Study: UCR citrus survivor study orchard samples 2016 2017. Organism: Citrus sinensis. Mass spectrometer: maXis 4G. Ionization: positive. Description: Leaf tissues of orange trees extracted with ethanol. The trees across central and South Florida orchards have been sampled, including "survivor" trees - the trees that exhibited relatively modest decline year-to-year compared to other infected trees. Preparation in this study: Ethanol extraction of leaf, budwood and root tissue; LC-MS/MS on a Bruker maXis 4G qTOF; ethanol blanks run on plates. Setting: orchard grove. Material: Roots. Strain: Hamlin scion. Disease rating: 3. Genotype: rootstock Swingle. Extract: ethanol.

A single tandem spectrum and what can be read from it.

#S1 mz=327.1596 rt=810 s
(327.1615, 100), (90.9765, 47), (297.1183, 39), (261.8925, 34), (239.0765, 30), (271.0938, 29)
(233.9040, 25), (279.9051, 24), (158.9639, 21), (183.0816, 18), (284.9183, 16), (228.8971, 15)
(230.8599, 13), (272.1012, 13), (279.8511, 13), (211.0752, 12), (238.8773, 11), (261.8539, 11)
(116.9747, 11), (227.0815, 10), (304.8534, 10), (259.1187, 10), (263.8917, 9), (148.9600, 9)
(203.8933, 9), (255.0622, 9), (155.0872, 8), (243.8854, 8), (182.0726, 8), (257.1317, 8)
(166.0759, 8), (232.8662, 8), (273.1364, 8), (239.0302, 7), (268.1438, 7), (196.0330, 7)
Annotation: Best ion formula, uncertain: C20H23O4+. Much of the strong signal is not assigned to this ion.
